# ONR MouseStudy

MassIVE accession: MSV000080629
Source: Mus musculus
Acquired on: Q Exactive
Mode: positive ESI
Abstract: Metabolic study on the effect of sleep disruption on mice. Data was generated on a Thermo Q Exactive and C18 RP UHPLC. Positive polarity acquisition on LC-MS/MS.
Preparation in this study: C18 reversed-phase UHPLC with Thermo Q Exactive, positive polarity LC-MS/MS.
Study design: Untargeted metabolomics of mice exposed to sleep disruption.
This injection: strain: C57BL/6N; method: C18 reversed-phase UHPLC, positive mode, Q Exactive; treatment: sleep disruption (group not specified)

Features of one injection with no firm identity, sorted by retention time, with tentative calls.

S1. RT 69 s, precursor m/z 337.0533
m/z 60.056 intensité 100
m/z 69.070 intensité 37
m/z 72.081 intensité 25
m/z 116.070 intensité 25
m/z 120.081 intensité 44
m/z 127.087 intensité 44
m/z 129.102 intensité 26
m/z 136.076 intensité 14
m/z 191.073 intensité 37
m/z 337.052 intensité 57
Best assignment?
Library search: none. Tentative formulas, best first: C15H18BrN2O2+ (89% of fragment height). By mass alone: 127.087 C6H11N2O+, 120.081 C8H10N+, 116.070 C5H10NO2+, 72.081 C4H10N+, 69.070 C5H9+. Possible markers: 120.081 (phenylalanine immonium).

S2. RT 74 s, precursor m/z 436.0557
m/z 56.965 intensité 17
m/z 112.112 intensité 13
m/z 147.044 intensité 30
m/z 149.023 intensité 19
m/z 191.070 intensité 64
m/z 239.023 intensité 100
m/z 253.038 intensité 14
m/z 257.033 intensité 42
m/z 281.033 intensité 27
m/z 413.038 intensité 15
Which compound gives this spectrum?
Likely metal adduct ion. (p = 0.68)

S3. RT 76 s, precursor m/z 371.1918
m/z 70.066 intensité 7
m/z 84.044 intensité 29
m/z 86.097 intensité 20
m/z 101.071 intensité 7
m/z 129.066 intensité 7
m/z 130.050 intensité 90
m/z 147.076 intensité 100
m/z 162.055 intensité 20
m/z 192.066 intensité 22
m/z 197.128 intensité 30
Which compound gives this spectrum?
Likely formula C16H26N4O6 ([M+H]+, ion C16H27N4O6+). Class: Carboxylic acids and derivatives. (p = 0.79).
Annotated peaks: 70.066 C4H8N+; 84.044 C4H6NO+; 86.097 C5H12N+; 101.071 C4H9N2O+; 129.066 C5H9N2O2+; 130.050 C5H8NO3+; 147.076 C5H11N2O3+; 162.055 C9H8NO2+; 192.066 C10H10NO3+; 197.128 C10H17N2O2+
Ranked candidates for C16H26N4O6 [M+H]+: CC(C)CC(NC(=O)C1CCC(=O)N1)C(=O)NC(CCC(N)=O)C(=O)O (in silico) 7%; CCC(C)C(NC(=O)C1CCC(=O)N1)C(=O)NC(CCC(N)=O)C(=O)O (in silico) 5%; none of these 88%

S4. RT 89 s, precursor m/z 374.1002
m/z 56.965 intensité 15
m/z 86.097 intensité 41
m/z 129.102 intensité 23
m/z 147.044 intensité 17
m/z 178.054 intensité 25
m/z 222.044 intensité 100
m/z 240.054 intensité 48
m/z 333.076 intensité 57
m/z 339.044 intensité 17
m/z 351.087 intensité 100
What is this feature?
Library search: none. Formula: undetermined. By mass alone: 129.102 C6H13N2O+, 86.097 C5H12N+. Possible markers: 86.097 (leucine or isoleucine immonium).

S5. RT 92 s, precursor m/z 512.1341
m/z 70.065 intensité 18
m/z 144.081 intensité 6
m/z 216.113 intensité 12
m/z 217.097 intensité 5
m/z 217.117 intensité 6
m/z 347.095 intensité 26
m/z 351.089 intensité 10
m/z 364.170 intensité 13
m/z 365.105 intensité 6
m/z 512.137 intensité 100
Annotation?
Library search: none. Formula: undetermined. By mass alone: 144.081 C10H10N+, 70.065 C4H8N+. Possible markers: 70.065 (proline immonium).

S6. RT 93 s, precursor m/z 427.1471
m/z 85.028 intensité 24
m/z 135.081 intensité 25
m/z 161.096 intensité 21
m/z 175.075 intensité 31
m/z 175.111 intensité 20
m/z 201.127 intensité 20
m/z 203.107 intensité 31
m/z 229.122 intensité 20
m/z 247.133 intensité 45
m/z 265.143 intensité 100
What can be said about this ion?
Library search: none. Tentative formulas, best first: C20H24N2NaO7+ (100% of fragment height). By mass alone: 135.081 C9H11O+, 85.028 C4H5O2+.

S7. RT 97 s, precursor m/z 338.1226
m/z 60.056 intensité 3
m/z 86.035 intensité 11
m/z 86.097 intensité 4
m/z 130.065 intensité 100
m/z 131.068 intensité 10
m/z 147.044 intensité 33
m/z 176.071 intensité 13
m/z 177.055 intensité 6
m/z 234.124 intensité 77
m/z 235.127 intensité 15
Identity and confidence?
Likely formula C16H19NO7 ([M+H]+, ion C16H20NO7+). This scan alone may not settle the call. (p = 0.73).
Annotated peaks: 130.065 C9H8N+; 147.044 C9H7O2+; 176.071 C10H10NO2+; 177.055 C10H9O3+; 234.124 C14H18O3+•
Ranked candidates for C16H19NO7 [M+H]+: 1-DL-(Indole-3-acetyl)-myo-inositol, O=C(Cc1c[nH]c2ccccc12)OC1C(O)C(O)C(O)C(O)C1O 20%; Iaa-glucose, O=C(Cc1c[nH]c2ccccc12)OC1OC(CO)C(O)C(O)C1O 8%; none of these 72%

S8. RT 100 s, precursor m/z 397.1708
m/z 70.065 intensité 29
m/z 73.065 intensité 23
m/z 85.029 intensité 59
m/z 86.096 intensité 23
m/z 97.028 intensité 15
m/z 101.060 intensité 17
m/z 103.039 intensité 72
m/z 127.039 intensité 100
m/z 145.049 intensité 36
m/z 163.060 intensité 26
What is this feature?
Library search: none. Tentative formulas, best first: C17H25N4O7+ (96% of fragment height). Precursor loses C12H20O10 to 73.065. By mass alone: 127.039 C6H7O3+, 103.039 C4H7O3+, 101.060 C5H9O2+, 97.028 C5H5O2+, 86.096 C5H12N+, 85.029 C4H5O2+, 73.065 C4H9O+, 70.065 C4H8N+. Possible markers: 70.065 (proline immonium).

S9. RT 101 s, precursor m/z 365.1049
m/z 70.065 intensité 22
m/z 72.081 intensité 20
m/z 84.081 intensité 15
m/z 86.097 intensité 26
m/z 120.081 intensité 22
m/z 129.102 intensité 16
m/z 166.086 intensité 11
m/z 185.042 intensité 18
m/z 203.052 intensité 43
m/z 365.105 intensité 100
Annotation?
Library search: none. Formula: undetermined. Precursor loses C6H10O5 to 203.052, C6H12O6 to 185.042. By mass alone: 120.081 C8H10N+, 86.097 C5H12N+, 84.081 C5H10N+, 72.081 C4H10N+, 70.065 C4H8N+. Possible markers: 120.081 (phenylalanine immonium), 86.097 (leucine or isoleucine immonium), 84.081 (lysine or pipecolate immonium).

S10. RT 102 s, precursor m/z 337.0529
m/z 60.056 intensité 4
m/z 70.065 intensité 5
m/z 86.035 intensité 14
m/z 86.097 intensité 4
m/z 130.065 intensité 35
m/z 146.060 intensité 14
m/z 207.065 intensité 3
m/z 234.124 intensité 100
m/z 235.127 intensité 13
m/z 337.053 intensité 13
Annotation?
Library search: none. Formula: undetermined. By mass alone: 130.065 C9H8N+, 70.065 C4H8N+. Possible markers: 130.065 (indole methylene).

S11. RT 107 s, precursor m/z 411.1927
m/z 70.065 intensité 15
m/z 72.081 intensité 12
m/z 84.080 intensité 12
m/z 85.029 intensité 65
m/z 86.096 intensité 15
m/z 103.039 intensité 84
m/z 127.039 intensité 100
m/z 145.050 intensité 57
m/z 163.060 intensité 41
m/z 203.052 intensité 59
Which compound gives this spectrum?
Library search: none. Tentative formulas, best first: C23H27N2O5+ (92% of fragment height). By mass alone: 103.039 C4H7O3+, 86.096 C5H12N+, 85.029 C4H5O2+, 84.080 C5H10N+, 72.081 C4H10N+, 70.065 C4H8N+. Possible markers: 70.065 (proline immonium).

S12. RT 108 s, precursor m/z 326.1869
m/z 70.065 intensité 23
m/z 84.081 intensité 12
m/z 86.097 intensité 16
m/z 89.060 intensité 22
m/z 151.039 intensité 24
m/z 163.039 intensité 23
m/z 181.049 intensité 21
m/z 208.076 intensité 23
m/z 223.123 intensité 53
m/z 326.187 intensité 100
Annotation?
[M+H]+ of C19H23N3O2; best candidate, uncertain: Ergonovine, CC(CO)NC(=O)C1C=C2c3cccc4[nH]cc(c34)CC2N(C)C1. Class: Ergoline and derivatives. (p = 0.58).
Annotated peaks: 70.065 C4H8N+; 84.081 C5H10N+; 86.097 C5H12N+; 208.076 C14H10NO+; 223.123 C15H15N2+; 326.187 C19H24N3O2+ (precursor)
Ranked candidates for C19H23N3O2 [M+H]+: Ergonovine, CC(CO)NC(=O)C1C=C2c3cccc4[nH]cc(c34)CC2N(C)C1 58%; none of these 42%

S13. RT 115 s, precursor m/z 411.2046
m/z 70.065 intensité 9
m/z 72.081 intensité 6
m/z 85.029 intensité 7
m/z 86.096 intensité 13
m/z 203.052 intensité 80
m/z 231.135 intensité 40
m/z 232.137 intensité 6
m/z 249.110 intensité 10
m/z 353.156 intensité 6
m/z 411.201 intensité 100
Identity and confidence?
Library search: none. Formula: undetermined. By mass alone: 86.096 C5H12N+, 85.029 C4H5O2+, 72.081 C4H10N+, 70.065 C4H8N+. Possible markers: 86.096 (leucine or isoleucine immonium).

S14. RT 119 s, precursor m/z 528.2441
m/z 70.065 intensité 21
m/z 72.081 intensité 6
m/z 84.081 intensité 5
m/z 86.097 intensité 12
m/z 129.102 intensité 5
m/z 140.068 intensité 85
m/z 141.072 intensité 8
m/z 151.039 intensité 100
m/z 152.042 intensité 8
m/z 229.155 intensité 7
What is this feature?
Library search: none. Formula: undetermined. By mass alone: 86.097 C5H12N+, 84.081 C5H10N+, 72.081 C4H10N+, 70.065 C4H8N+. Possible markers: 70.065 (proline immonium).

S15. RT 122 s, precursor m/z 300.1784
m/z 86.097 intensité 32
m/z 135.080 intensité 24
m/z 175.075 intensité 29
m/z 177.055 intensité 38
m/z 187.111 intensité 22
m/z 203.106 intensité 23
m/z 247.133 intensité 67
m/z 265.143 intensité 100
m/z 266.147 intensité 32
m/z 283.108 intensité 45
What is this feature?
Tentative composition C15H26NO5+. This scan alone may not settle the call. (p = 0.60).
Annotated peaks: 135.080 C9H11O+; 187.111 C13H15O+; 203.106 C13H15O2+; 247.133 C15H19O3+; 265.143 C15H21O4+

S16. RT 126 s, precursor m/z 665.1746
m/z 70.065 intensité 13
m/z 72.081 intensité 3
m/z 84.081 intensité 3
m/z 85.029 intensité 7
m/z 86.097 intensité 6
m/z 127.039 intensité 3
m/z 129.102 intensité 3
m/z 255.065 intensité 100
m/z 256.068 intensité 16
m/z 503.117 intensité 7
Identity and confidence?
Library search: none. Formula: undetermined. By mass alone: 86.097 C5H12N+, 85.029 C4H5O2+, 70.065 C4H8N+.

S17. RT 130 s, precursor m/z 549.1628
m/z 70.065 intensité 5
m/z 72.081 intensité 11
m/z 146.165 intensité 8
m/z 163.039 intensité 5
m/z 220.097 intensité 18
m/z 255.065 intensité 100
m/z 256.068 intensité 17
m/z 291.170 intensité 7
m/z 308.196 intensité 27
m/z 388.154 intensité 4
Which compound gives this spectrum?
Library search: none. Formula: undetermined. By mass alone: 146.165 C7H20N3+, 72.081 C4H10N+.

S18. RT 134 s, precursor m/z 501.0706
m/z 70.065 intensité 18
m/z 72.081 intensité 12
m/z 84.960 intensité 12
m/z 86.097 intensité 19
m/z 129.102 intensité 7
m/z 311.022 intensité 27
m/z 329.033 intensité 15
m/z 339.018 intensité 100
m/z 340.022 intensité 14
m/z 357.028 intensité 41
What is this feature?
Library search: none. Formula: undetermined. Precursor loses C6H10O5 to 339.018. By mass alone: 129.102 C6H13N2O+, 86.097 C5H12N+, 72.081 C4H10N+, 70.065 C4H8N+. Possible markers: 86.097 (leucine or isoleucine immonium), 70.065 (proline immonium).

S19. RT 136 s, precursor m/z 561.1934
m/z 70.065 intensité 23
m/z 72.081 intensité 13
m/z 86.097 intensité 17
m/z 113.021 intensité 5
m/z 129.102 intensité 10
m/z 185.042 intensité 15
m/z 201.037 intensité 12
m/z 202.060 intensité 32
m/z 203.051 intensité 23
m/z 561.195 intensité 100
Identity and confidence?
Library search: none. Formula: undetermined. By mass alone: 86.097 C5H12N+, 72.081 C4H10N+, 70.065 C4H8N+. Possible markers: 86.097 (leucine or isoleucine immonium), 70.065 (proline immonium).

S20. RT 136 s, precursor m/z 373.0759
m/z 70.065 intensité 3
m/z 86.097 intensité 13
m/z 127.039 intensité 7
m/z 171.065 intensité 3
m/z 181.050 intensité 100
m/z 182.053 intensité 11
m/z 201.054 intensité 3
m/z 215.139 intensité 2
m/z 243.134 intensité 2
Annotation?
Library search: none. Tentative formulas, best first: C12H19N2NaO8P+ (97% of fragment height). If right, neutral C12H19N2O8P, [M+Na]+. By mass alone: 127.039 C6H7O3+, 86.097 C5H12N+.

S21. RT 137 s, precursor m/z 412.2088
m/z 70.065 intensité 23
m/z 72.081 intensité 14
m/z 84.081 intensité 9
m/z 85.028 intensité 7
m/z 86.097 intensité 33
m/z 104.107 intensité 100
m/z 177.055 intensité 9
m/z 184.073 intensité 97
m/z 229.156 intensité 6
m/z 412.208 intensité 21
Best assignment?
Tentatively the lipid LPC 9:1;O (C17H34NO8P, [M+H]+). (p = 0.72).
Annotated peaks: 70.065 C4H8N+; 72.081 C4H10N+; 84.081 C5H10N+; 85.028 C4H5O2+; 86.097 C5H12N+; 104.107 C5H14NO+; 177.055 C10H9O3+; 184.073 C5H15NO4P+; 412.208 C17H35NO8P+ (precursor)

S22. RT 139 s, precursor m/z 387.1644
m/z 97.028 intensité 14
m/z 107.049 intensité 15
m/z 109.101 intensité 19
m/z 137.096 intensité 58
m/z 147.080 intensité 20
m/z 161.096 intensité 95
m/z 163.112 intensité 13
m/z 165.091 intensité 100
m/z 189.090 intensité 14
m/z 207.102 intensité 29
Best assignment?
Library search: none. Formula: undetermined. Precursor loses C6H12O6 to 207.102. By mass alone: 163.112 C11H15O+, 137.096 C9H13O+, 109.101 C8H13+.

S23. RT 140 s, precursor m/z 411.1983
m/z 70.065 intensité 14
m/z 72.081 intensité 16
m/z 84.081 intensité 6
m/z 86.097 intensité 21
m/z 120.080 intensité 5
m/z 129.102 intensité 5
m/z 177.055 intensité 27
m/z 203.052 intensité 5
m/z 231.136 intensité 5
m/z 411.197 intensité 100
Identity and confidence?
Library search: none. Formula: undetermined. Precursor loses C6H12O6 to 231.136. By mass alone: 120.080 C8H10N+, 86.097 C5H12N+, 84.081 C5H10N+, 72.081 C4H10N+, 70.065 C4H8N+. Possible markers: 120.080 (phenylalanine immonium), 84.081 (lysine or pipecolate immonium), 70.065 (proline immonium).

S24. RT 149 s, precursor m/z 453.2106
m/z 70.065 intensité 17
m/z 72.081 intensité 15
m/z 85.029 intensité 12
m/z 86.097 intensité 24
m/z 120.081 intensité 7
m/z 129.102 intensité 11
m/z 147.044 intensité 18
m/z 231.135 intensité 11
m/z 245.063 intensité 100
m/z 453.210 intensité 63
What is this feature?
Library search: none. Formula: undetermined. By mass alone: 129.102 C6H13N2O+, 120.081 C8H10N+, 86.097 C5H12N+, 85.029 C4H5O2+, 72.081 C4H10N+, 70.065 C4H8N+. Possible markers: 86.097 (leucine or isoleucine immonium), 70.065 (proline immonium).

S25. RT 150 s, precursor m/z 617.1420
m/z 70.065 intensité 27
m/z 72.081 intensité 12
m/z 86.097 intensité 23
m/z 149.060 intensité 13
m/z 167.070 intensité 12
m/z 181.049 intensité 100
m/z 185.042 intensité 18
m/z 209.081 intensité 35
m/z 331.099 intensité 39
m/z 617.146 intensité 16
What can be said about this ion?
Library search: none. Formula: undetermined. By mass alone: 86.097 C5H12N+, 72.081 C4H10N+, 70.065 C4H8N+. Possible markers: 86.097 (leucine or isoleucine immonium), 70.065 (proline immonium).

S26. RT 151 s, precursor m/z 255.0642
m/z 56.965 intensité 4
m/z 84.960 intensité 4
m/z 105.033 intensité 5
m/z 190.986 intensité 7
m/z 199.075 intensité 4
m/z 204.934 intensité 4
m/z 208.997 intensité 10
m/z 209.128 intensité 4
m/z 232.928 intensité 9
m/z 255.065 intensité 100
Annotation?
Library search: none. Formula: undetermined.

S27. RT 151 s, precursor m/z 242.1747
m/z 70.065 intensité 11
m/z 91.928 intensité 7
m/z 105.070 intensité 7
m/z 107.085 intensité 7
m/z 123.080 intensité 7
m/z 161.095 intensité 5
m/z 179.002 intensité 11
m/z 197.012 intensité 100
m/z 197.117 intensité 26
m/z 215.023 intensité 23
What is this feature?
Tentative composition C13H24NO3+. This ion alone may not settle the call. Some main peaks are unassigned, so the spectrum may be mixed.

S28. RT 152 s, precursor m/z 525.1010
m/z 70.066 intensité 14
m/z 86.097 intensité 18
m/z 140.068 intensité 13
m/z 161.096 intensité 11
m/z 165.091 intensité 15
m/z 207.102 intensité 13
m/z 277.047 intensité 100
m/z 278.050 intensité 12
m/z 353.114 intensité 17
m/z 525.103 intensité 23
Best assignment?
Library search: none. Formula: undetermined. By mass alone: 86.097 C5H12N+, 70.066 C4H8N+. Possible markers: 86.097 (leucine or isoleucine immonium).

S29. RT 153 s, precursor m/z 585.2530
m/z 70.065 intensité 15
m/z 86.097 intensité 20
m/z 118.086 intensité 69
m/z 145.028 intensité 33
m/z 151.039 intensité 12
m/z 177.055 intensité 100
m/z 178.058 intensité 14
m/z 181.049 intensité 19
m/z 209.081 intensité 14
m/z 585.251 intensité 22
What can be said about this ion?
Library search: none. Formula: undetermined. By mass alone: 118.086 C5H12NO2+, 86.097 C5H12N+, 70.065 C4H8N+.

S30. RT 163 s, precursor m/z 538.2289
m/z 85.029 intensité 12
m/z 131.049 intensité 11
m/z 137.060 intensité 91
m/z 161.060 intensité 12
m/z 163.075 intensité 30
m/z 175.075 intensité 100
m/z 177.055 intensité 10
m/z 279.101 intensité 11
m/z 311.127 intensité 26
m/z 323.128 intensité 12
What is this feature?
[M+NH4]+ of C26H32O11; a weak lead is COc1cc(C2Oc3c(OC)cc(C=CCO)cc3C2COC2OC(CO)C(O)C(O)C2O)ccc1O or something close to it. Class: 2-arylbenzofuran flavonoids. (p = 0.51).
Annotated peaks: 85.029 C4H5O2+; 131.049 C9H7O+; 137.060 C8H9O2+; 161.060 C10H9O2+; 163.075 C10H11O2+; 175.075 C11H11O2+; 177.055 C10H9O3+; 279.101 C18H15O3+; 311.127 C19H19O4+
Ranked candidates for C26H32O11 [M+NH4]+: Dehydrodiconiferyl alcohol 4-O-beta-D-glucopyranoside, COc1cc(C2Oc3c(OC)cc(C=CCO)cc3C2CO)ccc1OC1OC(CO)C(O)C(O)C1O 30%; COc1cc(C2Oc3c(OC)cc(C=CCO)cc3C2COC2OC(CO)C(O)C(O)C2O)ccc1O 5%; COc1cc(C2Oc3c(OC)cc(C=CCOC4OC(CO)C(O)C(O)C4O)cc3C2CO)ccc1O 5%; none of these 60%

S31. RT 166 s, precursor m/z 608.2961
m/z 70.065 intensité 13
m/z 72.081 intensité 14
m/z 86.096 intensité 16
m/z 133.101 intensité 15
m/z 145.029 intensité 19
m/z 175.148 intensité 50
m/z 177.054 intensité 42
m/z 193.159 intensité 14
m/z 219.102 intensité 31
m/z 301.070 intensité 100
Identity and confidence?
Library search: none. Tentative formulas, best first: C31H47NO9P+ (97% of fragment height). By mass alone: 133.101 C10H13+, 86.096 C5H12N+, 72.081 C4H10N+, 70.065 C4H8N+.

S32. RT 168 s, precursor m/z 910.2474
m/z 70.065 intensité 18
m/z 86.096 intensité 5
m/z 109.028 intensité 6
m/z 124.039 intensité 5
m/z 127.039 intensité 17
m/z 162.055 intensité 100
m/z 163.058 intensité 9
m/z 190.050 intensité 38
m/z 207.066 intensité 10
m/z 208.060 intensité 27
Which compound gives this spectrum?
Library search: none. Formula: undetermined. By mass alone: 127.039 C6H7O3+, 109.028 C6H5O2+, 70.065 C4H8N+. Possible markers: 70.065 (proline immonium).

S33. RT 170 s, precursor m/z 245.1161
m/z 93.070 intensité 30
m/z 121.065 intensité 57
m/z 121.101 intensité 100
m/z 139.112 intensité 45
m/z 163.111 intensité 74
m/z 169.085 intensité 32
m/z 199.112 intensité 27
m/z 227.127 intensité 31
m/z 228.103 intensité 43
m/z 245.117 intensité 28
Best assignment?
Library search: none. Formula: undetermined. Precursor loses CH2O2 to 199.112. By mass alone: 121.101 C9H13+, 93.070 C7H9+.

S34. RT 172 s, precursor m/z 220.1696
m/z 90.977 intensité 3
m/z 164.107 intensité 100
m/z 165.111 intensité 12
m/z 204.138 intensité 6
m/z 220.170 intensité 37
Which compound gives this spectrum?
Likely formula C14H21NO ([M+H]+, ion C14H22NO+). (p = 0.79).
Annotated peaks: 164.107 C10H14NO+; 204.138 C13H18NO+; 220.170 C14H22NO+ (precursor)
